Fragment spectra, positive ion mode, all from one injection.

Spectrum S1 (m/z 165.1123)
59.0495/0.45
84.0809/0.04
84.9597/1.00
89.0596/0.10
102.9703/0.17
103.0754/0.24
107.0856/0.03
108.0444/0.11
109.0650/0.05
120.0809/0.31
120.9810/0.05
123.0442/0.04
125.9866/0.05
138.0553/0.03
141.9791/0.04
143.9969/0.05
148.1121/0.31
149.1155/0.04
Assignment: Low-mass fragments fit 120.0809 C8H10N+, 103.0754 C5H11O2+, 89.0596 C4H9O2+, 59.0495 C3H7O+. Commonly read as 120.0809 (phenylalanine immonium), though other structures fit. No confident formula. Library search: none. RT 0.7 min.

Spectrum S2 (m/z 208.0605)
84.0808/0.03
86.0964/0.04
87.0441/0.02
122.0965/0.03
146.0600/0.03
148.1122/0.04
156.9745/0.03
162.0549/1.00 C9H8NO2+ loss of CH2O2
163.0584/0.10
184.9695/0.06
190.0498/0.07 C10H8NO3+ loss of H2O
191.0818/0.04
208.0607/0.03 C10H10NO4+ precursor
Assignment: Ion C10H10NO4+, likely [M+H]+ of C10H9NO4; structure open. RT 0.8 min.

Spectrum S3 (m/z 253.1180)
60.0448/0.55 C2H6NO+
84.0809/0.27 C5H10N+
86.0966/0.11 C5H12N+
87.0441/0.12 C4H7O2+
94.0653/0.09 C6H8N+
113.9639/0.09
120.0809/0.55 C8H10N+
140.0343/0.17 C6H6NO3+
148.1122/0.65 C10H14N+
158.0966/0.10 C11H12N+ loss of CH5NO4
160.0755/0.28 C10H10NO+ loss of C2H7NO3
166.0863/1.00 C9H12NO2+ loss of C3H5NO2
175.1231/0.85 C11H15N2+ loss of CH2O4
189.1021/0.07 C11H13N2O+ loss of CH2O2 + H2O
207.1130/0.25 C11H15N2O2+ loss of CH2O2
225.0046/0.09
236.1284/0.14
253.1170/0.11 C12H17N2O4+ precursor
Assignment: [M+H]+ of C12H16N2O4; probably Ser-phe, NC(CO)C(=O)NC(Cc1ccccc1)C(=O)O or a near isomer. Likely class: Carboxylic acids and derivatives. RT 0.8 min.
Ranked candidates for C12H16N2O4 [M+H]+: Ser-phe, NC(CO)C(=O)NC(Cc1ccccc1)C(=O)O: 76%; not listed: 24%

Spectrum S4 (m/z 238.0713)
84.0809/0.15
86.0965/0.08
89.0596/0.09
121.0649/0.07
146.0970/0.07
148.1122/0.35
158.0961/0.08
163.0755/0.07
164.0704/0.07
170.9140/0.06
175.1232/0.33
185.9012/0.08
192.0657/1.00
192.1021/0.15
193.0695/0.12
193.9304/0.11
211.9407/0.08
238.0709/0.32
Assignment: Ion C11H12NO5+, likely [M+H]+ of C11H11NO5; structure open. RT 0.7 min.

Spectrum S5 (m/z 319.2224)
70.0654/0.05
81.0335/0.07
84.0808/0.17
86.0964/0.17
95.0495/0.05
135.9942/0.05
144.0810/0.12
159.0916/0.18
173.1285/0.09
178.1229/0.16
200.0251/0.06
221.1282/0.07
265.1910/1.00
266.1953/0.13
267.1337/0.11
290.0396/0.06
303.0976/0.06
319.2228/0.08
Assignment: Neutral losses: 3 H2O to 265.1910. Formula candidates: C15H31N2O5+ 0.75. If right, neutral C15H30N2O5, [M+H]+. If C15H31N2O5+: assigned ions: 265.1910 C15H25N2O2+, 221.1282 C12H17N2O2+, 173.1285 C8H17N2O2+, 159.0916 C10H11N2+, 144.0810 C10H10N+, 95.0495 C6H7O+, 86.0964 C5H12N+, 84.0808 C5H10N+, 81.0335 C5H5O+, 70.0654 C4H8N+. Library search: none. RT 0.8 min.

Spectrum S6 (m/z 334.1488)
72.0812/0.04
84.0809/0.13
85.0285/0.23 C4H5O2+
86.0966/0.11
89.0709/0.04
97.0286/0.06 C5H5O2+
99.0444/0.04 C5H7O2+
116.0705/0.04
125.0237/0.06 C6H5O3+
127.0392/0.08 C6H7O3+
136.0762/0.04
137.0600/1.00 C8H9O2+
138.0635/0.10
145.0497/0.09 C6H9O4+
155.0701/0.05 C8H11O3+
221.1921/0.04
281.1497/0.11
297.8245/0.04
Assignment: [M+NH4]+ of C14H20O8; probably 2-Hydroxy-4-(2-hydroxyethyl)phenyl-beta-D-glucopyranoside, OCCc1ccc(OC2OC(CO)C(O)C(O)C2O)c(O)c1 or a near isomer. Likely class: Organooxygen compounds. RT 0.7 min.
Ranked candidates for C14H20O8 [M+NH4]+: 2-Hydroxy-4-(2-hydroxyethyl)phenyl-beta-D-glucopyranoside, OCCc1ccc(OC2OC(CO)C(O)C(O)C2O)c(O)c1: 10%; Hydroxytyrosol 1-O-glucoside, OCC1OC(OCCc2ccc(O)c(O)c2)C(O)C(O)C1O: 8%; Cimidahurinine, OCCc1ccc(O)c(OC2OC(CO)C(O)C(O)C2O)c1: 5%; not listed: 77%

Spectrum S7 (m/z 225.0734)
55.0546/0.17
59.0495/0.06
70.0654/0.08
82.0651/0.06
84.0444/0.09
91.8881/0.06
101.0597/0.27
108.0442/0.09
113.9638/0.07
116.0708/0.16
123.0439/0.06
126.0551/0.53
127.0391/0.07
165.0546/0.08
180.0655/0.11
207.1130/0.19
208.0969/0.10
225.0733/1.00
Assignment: Low-mass fragments fit 127.0391 C6H7O3+, 116.0708 C5H10NO2+, 108.0442 C6H6NO+, 101.0597 C5H9O2+, 84.0444 C4H6NO+, 82.0651 C5H8N+, 70.0654 C4H8N+, 59.0495 C3H7O+, 55.0546 C4H7+. Commonly read as 84.0444 (glutamate or glutamine fragment), 70.0654 (proline immonium), though other structures fit. No confident formula. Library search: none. RT 0.7 min.

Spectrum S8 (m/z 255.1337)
70.0655/0.04 C4H8N+
82.0653/0.05 C5H8N+
84.0808/0.19 C5H10N+
86.0964/0.03
89.0596/0.03
94.0651/0.10 C6H8N+
120.0808/0.03
134.0964/0.04
148.1122/0.69 C10H14N+
149.1155/0.08
158.0964/0.15 C11H12N+ loss of CH7NO4
163.1231/0.06 C10H15N2+ loss of C2H4O4
175.1231/1.00 C11H15N2+ loss of CH4O4
176.1073/0.05 C11H14NO+ loss of CH5NO3
176.1265/0.11
219.1126/0.05 C12H15N2O2+ loss of 2 H2O
237.1232/0.09 C12H17N2O3+ loss of H2O
255.1340/0.04 C12H19N2O4+ precursor
Assignment: [M+H]+ of C12H18N2O4; best candidate, uncertain: pyrraline, NC(CCCCn1c(C=O)ccc1CO)C(=O)O. Likely class: Carboxylic acids and derivatives. RT 0.7 min.
Ranked candidates for C12H18N2O4 [M+H]+: pyrraline, NC(CCCCn1c(C=O)ccc1CO)C(=O)O: 69%; NC(CCCCc1cc(CO)[nH]c1C=O)C(=O)O: 4%; not listed: 27%

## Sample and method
Organism: Homo sapiens
Instrument: Q Exactive
Method: positive mode, Q Exactive
Material: stool
Clinical group: schizophrenia
Project: Schizophrenia and aging study
